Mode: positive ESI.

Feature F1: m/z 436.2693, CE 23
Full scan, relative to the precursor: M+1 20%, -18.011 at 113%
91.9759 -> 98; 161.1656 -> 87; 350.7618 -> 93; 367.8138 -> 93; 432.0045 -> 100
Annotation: Best ion formula, uncertain: C24H38NO6+. A better scan would help confirm this. Some main peaks are unassigned, so the spectrum may be mixed. Retention time: 5.0 min.

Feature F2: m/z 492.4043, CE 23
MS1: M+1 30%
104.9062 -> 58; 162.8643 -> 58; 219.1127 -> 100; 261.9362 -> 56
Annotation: Best ion formula, uncertain: C30H54NO4+. A better scan would help confirm this. Some main peaks are unassigned, so the spectrum may be mixed. Retention time: 5.0 min.

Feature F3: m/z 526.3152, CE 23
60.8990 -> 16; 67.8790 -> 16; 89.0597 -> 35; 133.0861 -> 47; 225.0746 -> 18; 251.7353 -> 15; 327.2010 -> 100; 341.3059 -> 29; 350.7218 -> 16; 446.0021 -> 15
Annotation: Ion formula C24H49NO9P+; adduct and structure open. A better scan would help confirm this. The spectrum may be mixed. Retention time: 5.0 min.

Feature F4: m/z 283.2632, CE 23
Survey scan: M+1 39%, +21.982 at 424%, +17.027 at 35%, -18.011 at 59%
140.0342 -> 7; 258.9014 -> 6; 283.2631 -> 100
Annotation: Ion formula C18H35O2+; adduct and structure open. May be an in-source fragment. Retention time: 5.0 min.

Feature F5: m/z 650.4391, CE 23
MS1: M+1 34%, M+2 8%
184.0733 -> 100 "C5H15NO4P+"; 650.4387 -> 45 "C33H65NO9P+ (precursor)"
Annotation: Ion formula C33H65NO9P+; adduct and structure open. A better scan would help confirm this. Retention time: 5.0 min.

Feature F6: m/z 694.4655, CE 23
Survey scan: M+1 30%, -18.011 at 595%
99.0067 -> 17 "C4H3O3+"; 184.0732 -> 100 "C5H15NO4P+"; 204.2322 -> 18; 269.0622 -> 21; 287.0635 -> 18; 663.4425 -> 37
Annotation: A weak lead: PS 29:0, C35H68NO10P, [M+H]+. Retention time: 5.0 min.

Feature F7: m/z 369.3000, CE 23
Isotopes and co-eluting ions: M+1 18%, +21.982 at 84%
57.0699 -> 14 "C4H9+"; 81.0698 -> 8 "C6H9+"; 99.0804 -> 3 "C6H11O+"; 109.1010 -> 3 "C8H13+"; 127.1116 -> 23 "C8H15O+"; 145.1220 -> 1; 167.0554 -> 1; 225.1847 -> 1; 327.0780 -> 1; 369.2997 -> 100 "C22H41O4+ (precursor)"
Annotation: Best ion formula, uncertain: C22H41O4+. Retention time: 5.0 min.

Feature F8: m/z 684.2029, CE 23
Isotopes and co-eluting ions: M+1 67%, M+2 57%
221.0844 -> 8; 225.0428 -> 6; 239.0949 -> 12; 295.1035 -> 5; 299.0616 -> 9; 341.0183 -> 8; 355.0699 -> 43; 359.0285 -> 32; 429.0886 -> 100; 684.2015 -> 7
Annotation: Likely siloxane background ion. Retention time: 5.1 min.

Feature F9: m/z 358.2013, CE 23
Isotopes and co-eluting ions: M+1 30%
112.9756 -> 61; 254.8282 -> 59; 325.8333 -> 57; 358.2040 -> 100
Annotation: Ion formula C21H28NO4+; adduct and structure open. A better scan would help confirm this. Retention time: 5.1 min.

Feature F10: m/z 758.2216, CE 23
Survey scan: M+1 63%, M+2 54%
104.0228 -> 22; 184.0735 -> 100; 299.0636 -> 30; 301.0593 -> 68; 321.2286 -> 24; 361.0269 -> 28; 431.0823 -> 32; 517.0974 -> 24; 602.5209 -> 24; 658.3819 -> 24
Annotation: Likely siloxane background ion. A better scan would help confirm this. Retention time: 5.1 min.

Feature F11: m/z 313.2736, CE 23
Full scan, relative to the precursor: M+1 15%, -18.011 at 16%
57.0698 -> 3 "C4H9+"; 71.0855 -> 3 "C5H11+"; 81.0699 -> 1 "C6H9+"; 83.0856 -> 2 "C6H11+"; 85.1011 -> 2 "C6H13+"; 95.0857 -> 2 "C7H11+"; 239.2371 -> 2 "C16H31O+"; 257.2474 -> 4 "C16H33O2+"; 299.0611 -> 1; 313.2736 -> 100 "C19H37O3+ (precursor)"
Annotation: Ion formula C19H37O3+; adduct and structure open. Retention time: 5.1 min.

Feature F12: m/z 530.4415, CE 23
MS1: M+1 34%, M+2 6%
164.0083 -> 30; 225.0458 -> 8; 233.8221 -> 9; 266.1750 -> 10 "C15H24NO3+"; 341.2701 -> 11; 367.3206 -> 16 "C23H43O3+"; 369.3003 -> 100 "C22H41O4+"; 442.2928 -> 8; 478.5555 -> 9; 487.2804 -> 58
Annotation: C30H60NO6+; most likely C30H56O6 as [M+NH4]+. No structure assigned. Retention time: 5.1 min.

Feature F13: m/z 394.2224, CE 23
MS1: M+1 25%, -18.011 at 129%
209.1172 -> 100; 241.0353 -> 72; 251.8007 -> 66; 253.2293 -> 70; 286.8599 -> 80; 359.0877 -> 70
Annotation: Best ion formula, uncertain: C21H32NO6+. Another ion of the same compound would help confirm this. Retention time: 5.1 min.

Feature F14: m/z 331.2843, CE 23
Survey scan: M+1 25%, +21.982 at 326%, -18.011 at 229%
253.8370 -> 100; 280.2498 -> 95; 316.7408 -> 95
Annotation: Ion formula C19H39O4+; adduct and structure open. Another ion of the same compound would help confirm this. Some main peaks are unassigned, so the spectrum may be mixed. Retention time: 5.1 min.

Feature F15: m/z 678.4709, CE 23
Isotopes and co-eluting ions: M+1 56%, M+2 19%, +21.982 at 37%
107.1054 -> 3; 184.0733 -> 100 "C5H15NO4P+"; 185.0771 -> 12; 313.2057 -> 3; 503.5268 -> 4; 505.5421 -> 4
Annotation: Best ion formula, uncertain: C35H69NO9P+. Retention time: 5.1 min.

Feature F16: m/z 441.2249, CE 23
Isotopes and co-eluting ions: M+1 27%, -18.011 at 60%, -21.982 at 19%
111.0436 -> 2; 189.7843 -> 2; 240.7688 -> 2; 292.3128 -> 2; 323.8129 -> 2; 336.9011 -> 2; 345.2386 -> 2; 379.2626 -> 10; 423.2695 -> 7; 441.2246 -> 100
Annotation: Best ion formula, uncertain: C24H34NaO6+. Another ion of the same compound would help confirm this. Retention time: 5.2 min.

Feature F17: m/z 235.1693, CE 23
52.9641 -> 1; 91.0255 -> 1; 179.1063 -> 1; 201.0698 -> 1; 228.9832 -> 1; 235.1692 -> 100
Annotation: Ion formula C15H23O2+; adduct and structure open. A better scan would help confirm this. Retention time: 5.2 min.

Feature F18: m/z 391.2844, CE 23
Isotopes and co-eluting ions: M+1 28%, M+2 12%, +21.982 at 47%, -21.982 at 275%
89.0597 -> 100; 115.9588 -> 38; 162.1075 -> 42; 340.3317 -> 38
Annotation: Best ion formula, uncertain: C24H39O4+. Retention time: 5.2 min.

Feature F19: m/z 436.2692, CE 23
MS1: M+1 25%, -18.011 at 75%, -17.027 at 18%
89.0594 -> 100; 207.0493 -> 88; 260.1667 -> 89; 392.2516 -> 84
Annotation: Best ion formula, uncertain: C24H38NO6+. Retention time: 5.2 min.

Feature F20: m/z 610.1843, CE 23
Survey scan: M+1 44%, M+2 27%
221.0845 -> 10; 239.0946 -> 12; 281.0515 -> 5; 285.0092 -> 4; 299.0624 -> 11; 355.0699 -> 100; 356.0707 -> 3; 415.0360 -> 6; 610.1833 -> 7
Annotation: Likely siloxane background ion. Retention time: 5.2 min.

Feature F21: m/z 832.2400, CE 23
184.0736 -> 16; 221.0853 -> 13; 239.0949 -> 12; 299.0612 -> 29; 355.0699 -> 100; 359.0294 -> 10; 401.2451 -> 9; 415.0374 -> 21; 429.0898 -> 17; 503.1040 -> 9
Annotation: Likely siloxane background ion. Retention time: 5.2 min.

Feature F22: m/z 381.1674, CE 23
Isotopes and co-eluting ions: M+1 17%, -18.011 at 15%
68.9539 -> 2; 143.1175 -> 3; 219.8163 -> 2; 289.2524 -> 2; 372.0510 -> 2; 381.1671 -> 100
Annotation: Best ion formula, uncertain: C21H26NaO5+. Another ion of the same compound would help confirm this. Retention time: 5.2 min.

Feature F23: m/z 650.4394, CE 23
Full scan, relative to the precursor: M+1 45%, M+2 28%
184.0732 -> 100 "C5H15NO4P+"; 650.4369 -> 31 "C33H65NO9P+ (precursor)"
Annotation: A weak lead: PC 25:1;O, C33H64NO9P, [M+H]+. Retention time: 5.2 min.

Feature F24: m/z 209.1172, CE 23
135.0804 -> 78 "C9H11O+"; 149.0235 -> 4; 209.1173 -> 100 "C12H17O3+ (precursor)"
Annotation: C12H17O3+; most likely C12H16O3 as [M+H]+. No structure assigned. Retention time: 5.2 min.

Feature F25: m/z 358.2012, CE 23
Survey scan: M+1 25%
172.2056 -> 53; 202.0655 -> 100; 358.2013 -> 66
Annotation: Ion formula C21H28NO4+; adduct and structure open. A better scan would help confirm this. Retention time: 5.2 min.

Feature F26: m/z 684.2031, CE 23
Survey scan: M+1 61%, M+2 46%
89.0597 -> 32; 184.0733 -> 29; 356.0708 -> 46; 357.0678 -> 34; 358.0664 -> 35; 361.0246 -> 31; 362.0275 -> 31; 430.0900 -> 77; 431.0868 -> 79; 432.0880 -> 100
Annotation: Likely siloxane background ion. A better scan would help confirm this. Retention time: 5.2 min.

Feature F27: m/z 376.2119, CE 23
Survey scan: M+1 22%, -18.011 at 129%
61.9869 -> 96; 66.0034 -> 78; 151.0783 -> 79; 209.1172 -> 100 "C12H17O3+ (piece *C(C)(C)c1ccc(OCC(O)CO)cc1)"
Annotation: Likely Bisphenol A (2,3-dihydroxypropyl) glycidyl ether, CC(C)(c1ccc(OCC(O)CO)cc1)c1ccc(OCC2CO2)cc1 (C21H26O5, [M+NH4]+). A better scan would help confirm this. Retention time: 5.3 min.
Possible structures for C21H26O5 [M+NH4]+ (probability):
- Bisphenol A (2,3-dihydroxypropyl) glycidyl ether, CC(C)(c1ccc(OCC(O)CO)cc1)c1ccc(OCC2CO2)cc1 71%
- not listed 29%

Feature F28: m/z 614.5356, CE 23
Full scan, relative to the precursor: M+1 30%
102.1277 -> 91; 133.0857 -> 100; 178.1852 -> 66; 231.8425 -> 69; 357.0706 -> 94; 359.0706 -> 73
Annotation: Ion formula C36H72NO6+; adduct and structure open. A better scan would help confirm this. Some main peaks are unassigned, so the spectrum may be mixed. Retention time: 5.3 min.

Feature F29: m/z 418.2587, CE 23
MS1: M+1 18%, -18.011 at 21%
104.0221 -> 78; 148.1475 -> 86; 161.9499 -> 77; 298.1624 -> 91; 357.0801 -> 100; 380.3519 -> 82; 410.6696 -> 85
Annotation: Best ion formula, uncertain: C24H36NO5+. Another ion of the same compound would help confirm this. Some main peaks are unassigned, so the spectrum may be mixed. Retention time: 5.3 min.

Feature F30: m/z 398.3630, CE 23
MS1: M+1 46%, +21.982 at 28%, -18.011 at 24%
116.1069 -> 41 "C6H14NO+"; 117.0824 -> 7; 134.1175 -> 81 "C6H16NO2+"; 146.0343 -> 7; 189.1730 -> 7; 233.7973 -> 7; 323.2950 -> 8 "C21H39O2+"; 362.4355 -> 8; 380.3521 -> 90 "C24H46NO2+"; 398.3629 -> 100 "C24H48NO3+ (precursor)"
Annotation: A weak lead: FA 18:1 amide of diisopropanolamine, C24H47NO3, [M+H]+. Retention time: 5.3 min.

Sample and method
Organism or sample type: Homo sapiens
Mass spectrometer: Thermo Orbitrap Exploris 240
Treatment: mock infection
Material: cultured fibroblast cells
Time: 72 hours post infection
Strain: HFF-hTERT fibroblasts
Sample: infection status: Uninfected; sample source: Primary human fibroblast cells (HFF)
Data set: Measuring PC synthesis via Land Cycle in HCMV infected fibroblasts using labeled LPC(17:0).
